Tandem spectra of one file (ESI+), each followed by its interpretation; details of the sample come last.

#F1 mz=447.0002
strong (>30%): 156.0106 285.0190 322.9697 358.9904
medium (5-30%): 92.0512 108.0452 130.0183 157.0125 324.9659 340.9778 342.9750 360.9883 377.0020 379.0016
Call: Likely metal adduct ion. Observed at 165 s.

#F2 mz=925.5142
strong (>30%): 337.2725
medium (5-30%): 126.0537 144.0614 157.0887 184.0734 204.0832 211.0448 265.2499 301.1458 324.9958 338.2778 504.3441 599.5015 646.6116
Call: Tentatively CCCCCC=CCC=CCCCCCCCC(=O)OCC(O)COP(=O)(O)OCC(O)COP(=O)(O)OCC(O)COC(=O)CCCCCCCC=CCC=CCCCCC or a related isomer (C45H82O15P2, [M+H]+). Observed at 468 s.
Fragment ions: 337.2725 C21H37O3+; 265.2499 C18H33O+
Possible structures for C45H82O15P2 [M+H]+ (probability): CCCCCC=CCC=CCCCCCCCC(=O)OCC(O)COP(=O)(O)OCC(O)COP(=O)(O)OCC(O)COC(=O)CCCCCCCC=CCC=CCCCCC: 43%; not listed: 57%

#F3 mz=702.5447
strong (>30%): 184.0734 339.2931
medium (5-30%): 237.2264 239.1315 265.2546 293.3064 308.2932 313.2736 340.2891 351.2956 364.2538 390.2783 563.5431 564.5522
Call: Tentative composition C39H77NO7P+. Class: Glycerophospholipids. Observed at 480 s.
Fragment ions: 390.2783 C20H41NO4P+; 313.2736 C19H37O3+; 308.2932 C20H38NO+

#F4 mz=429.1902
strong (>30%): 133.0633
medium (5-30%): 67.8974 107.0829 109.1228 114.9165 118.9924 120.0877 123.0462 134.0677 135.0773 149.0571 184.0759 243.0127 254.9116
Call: Tentative composition C24H29O7+. Observed at 251 s.
Fragment ions: 133.0633 C9H9O+

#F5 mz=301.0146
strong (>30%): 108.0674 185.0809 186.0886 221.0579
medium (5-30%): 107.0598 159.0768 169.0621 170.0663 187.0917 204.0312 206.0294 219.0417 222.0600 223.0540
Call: Ranked ion formulas (unconfirmed): C10H10ClN4O3S+, score 0.13. Neutral losses: SO3 to 221.0579. Observed at 34 s.

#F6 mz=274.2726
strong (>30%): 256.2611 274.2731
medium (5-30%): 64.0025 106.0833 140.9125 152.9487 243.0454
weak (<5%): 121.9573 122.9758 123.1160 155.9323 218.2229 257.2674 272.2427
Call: Tentative composition C16H36NO2+. Observed at 249 s.

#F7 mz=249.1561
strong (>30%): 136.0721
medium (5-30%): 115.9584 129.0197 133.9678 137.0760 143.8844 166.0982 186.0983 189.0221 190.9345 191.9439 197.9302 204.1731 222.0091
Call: Tentative composition C12H22N2NaO2+. This ion alone may not settle the call. Observed at 57 s.
Fragment ions: 136.0721 C6H11NNaO+

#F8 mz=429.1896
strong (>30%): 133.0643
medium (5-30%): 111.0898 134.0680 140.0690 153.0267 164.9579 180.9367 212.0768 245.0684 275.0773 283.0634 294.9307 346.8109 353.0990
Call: Tentative composition C24H29O7+. A better scan would help confirm this. Observed at 265 s.
Fragment ions: 133.0643 C9H9O+

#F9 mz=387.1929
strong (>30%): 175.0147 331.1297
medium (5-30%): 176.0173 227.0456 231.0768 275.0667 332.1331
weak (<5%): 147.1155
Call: Tentative composition C19H32O6P+. Observed at 290 s.
Fragment ions: 331.1297 C15H24O6P+ (loss of C4H8); 275.0667 C11H16O6P+; 231.0768 C10H16O4P+; 227.0456 C10H12O4P+; 175.0147 C6H8O4P+
Possible structures for C19H31O6P [M+H]+ (probability): CC(C)(C)c1ccc(OP2(=O)OCC(CO)(CO)CO2)c(C(C)(C)C)c1 (in silico): 18%; not listed: 82%

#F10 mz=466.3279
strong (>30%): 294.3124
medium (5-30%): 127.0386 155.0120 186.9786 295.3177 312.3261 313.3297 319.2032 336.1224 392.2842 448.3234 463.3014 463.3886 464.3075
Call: Likely the lipid LPE O-18:1 (C23H48NO6P, [M+H]+). Observed at 420 s.
Fragment ions: 319.2032 C16H32O4P+; 312.3261 C20H42NO+; 294.3124 C20H40N+; 127.0386 C6H7O3+

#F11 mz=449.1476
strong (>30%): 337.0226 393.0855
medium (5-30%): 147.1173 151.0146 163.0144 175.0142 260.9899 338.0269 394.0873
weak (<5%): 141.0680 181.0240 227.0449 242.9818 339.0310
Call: Neutral losses: C4H8 to 393.0855. Small ions: 147.1173 C11H15+. Observed at 244 s.

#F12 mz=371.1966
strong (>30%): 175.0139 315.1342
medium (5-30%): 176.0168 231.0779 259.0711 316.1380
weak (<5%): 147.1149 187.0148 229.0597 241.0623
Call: Likely formula C19H31O5P ([M+H]+, ion C19H32O5P+). Observed at 350 s.
Fragment ions: 315.1342 C15H24O5P+ (loss of C4H8); 259.0711 C11H16O5P+; 231.0779 C10H16O4P+; 187.0148 C7H8O4P+; 175.0139 C6H8O4P+
Possible structures for C19H31O5P [M+H]+ (probability): CC1(CO)COP(=O)(Oc2ccc(C(C)(C)C)cc2C(C)(C)C)OC1 (in silico): 15%; not listed: 85%

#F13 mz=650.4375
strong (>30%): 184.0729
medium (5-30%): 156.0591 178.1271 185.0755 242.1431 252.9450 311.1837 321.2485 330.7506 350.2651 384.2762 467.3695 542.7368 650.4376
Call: Likely the lipid PC 25:1;O (C33H64NO9P, [M+H]+). Observed at 445 s.
Fragment ions: 650.4376 precursor; 467.3695 C28H51O5+; 384.2762 C21H38NO5+; 311.1837 C17H27O5+

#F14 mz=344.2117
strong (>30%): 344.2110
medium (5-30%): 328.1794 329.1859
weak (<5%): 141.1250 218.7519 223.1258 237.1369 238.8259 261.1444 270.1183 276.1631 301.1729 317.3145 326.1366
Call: Likely formula C23H25N3 ([M+H]+, ion C23H26N3+). Observed at 252 s.
Fragment ions: 344.2110 precursor; 328.1794 C22H22N3+ (loss of CH4); 237.1369 C16H17N2+
Possible structures for C23H25N3 [M+H]+ (probability): Methyl violet 2B free base, CN(C)c1ccc(C(=C2C=CC(=N)C=C2)c2ccc(N(C)C)cc2)cc1: 37%; not listed: 63%

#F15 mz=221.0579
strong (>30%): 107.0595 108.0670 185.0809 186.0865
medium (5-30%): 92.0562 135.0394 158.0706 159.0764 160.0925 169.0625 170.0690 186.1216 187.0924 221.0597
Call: Likely formula C10H9ClN4 ([M+H]+, ion C10H10ClN4+). Observed at 32 s.
Fragment ions: 221.0597 precursor; 185.0809 C10H9N4+ (loss of HCl); 158.0706 C9H8N3+ (loss of CH2ClN); 107.0595 C6H7N2+

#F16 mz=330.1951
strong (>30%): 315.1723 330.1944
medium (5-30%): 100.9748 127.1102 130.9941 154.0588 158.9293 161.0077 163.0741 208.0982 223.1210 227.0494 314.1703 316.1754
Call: [M+H]+ of C22H23N3; best candidate, uncertain: new fuchsin free base, CC1=CC(=C(c2ccc(N)c(C)c2)c2ccc(N)c(C)c2)C=CC1=N. Observed at 233 s.

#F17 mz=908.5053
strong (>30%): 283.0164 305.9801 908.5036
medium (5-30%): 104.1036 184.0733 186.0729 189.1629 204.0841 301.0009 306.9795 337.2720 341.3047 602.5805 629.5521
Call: Unassigned. Observed at 467 s.

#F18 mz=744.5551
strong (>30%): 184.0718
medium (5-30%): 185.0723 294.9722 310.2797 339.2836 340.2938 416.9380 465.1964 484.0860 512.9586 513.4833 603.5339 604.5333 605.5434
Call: Tentative composition C41H79NO8P+. Observed at 453 s.
Fragment ions: 603.5339 C39H71O4+; 513.4833 C32H65O4+

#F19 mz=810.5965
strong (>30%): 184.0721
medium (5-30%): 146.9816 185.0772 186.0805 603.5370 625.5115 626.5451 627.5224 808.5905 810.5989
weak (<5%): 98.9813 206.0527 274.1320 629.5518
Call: Likely the lipid PC 38:4 (C46H84NO8P, [M+H]+). Observed at 352 s.
Fragment ions: 810.5989 precursor; 629.5518 C41H73O4+; 625.5115 C34H74O7P+; 603.5370 C39H71O4+

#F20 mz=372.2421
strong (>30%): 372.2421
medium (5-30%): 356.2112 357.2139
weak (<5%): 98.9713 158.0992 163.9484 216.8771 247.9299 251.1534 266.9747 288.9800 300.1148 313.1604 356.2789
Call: Ion formula C25H30N3+; adduct and structure open. Observed at 302 s.

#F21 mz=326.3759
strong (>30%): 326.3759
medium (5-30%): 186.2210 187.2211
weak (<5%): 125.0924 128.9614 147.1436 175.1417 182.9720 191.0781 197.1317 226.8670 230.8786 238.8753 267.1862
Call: Tentatively Didecyl-dimethylammonium, CCCCCCCCCC[N+](C)(C)CCCCCCCCCC or a related isomer (C22H48N, [M]+). Observed at 467 s.

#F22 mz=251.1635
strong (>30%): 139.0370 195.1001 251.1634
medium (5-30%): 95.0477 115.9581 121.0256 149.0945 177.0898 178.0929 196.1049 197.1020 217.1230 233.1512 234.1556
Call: Likely formula C15H22O3 ([M+H]+, ion C15H23O3+). A better scan would help confirm this. Observed at 305 s.
Fragment ions: 251.1634 precursor; 233.1512 C15H21O2+ (loss of H2O); 217.1230 C14H17O2+ (loss of CH6O); 195.1001 C11H15O3+ (loss of C4H8); 177.0898 C11H13O2+ (loss of C4H10O); 149.0945 C10H13O+; 95.0477 C6H7O+

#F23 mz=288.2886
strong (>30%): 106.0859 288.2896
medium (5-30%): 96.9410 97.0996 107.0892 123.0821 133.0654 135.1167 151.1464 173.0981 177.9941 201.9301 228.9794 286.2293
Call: Tentative composition C17H38NO2+. Observed at 266 s.

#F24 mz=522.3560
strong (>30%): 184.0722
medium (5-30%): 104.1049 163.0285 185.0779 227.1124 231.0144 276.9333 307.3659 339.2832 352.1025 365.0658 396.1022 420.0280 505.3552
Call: Tentative composition C26H53NO7P+. Observed at 361 s.

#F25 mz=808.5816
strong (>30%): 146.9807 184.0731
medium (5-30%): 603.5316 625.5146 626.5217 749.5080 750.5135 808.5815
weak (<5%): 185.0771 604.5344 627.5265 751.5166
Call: Tentative composition C44H84NNaO8P+. This ion alone may not settle the call. Observed at 473 s.
Fragment ions: 749.5080 C41H75NaO8P+ (loss of C3H9N); 146.9807 C2H5NaO4P+

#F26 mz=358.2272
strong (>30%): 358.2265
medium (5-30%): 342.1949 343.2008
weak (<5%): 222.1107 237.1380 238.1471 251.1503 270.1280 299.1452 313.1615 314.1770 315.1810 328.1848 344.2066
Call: [M]+ of C24H28N3; best candidate, uncertain: CNc1ccc(C(=C2C=CC(=[N+](C)C)C=C2)c2ccc(N(C)C)cc2)cc1. Observed at 278 s.
Fragment ions: 358.2265 precursor; 342.1949 C23H24N3+ (loss of CH4); 270.1280 C20H16N+ (loss of C4H12N2); 237.1380 C16H17N2+
Possible structures for C24H28N3 [M]+ (probability): CNc1ccc(C(=C2C=CC(=[N+](C)C)C=C2)c2ccc(N(C)C)cc2)cc1: 54%; not listed: 46%

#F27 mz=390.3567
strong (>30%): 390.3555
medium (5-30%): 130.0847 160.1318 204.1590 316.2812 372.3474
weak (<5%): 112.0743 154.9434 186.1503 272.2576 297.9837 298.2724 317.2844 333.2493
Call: Tentative composition C22H48NO4+. Observed at 369 s.
Fragment ions: 390.3555 precursor; 372.3474 C22H46NO3+ (loss of H2O); 316.2812 C18H38NO3+ (loss of C4H10O); 272.2576 C16H34NO2+; 204.1590 C10H22NO3+; 160.1318 C8H18NO2+; 130.0847 C6H12NO2+; 112.0743 C6H10NO+

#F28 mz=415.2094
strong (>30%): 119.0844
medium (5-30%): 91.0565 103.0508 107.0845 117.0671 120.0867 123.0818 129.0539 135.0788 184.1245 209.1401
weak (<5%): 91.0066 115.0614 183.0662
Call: Tentative composition C24H31O6+. Observed at 280 s.
Fragment ions: 183.0662 C9H11O4+; 135.0788 C9H11O+; 129.0539 C6H9O3+; 119.0844 C9H11+; 107.0845 C8H11+
Possible structures for C24H32O7 [M+H-H2O]+ (probability): COCC(Cc1ccc(OC)c(OC)c1)C(COC)Cc1cc(OC)c2c(c1)OCO2: 13%; not listed: 87%

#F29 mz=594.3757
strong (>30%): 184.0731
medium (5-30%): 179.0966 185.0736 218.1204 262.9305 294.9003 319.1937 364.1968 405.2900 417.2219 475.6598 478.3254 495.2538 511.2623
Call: Tentative composition C29H57NO9P+. Observed at 391 s.
Fragment ions: 478.3254 C24H49NO6P+; 417.2219 C17H38O9P+

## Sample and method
Organism: Homo sapiens
Instrument: maXis
Method: organic extract, maXis
Material: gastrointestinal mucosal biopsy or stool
Project: Human dataset
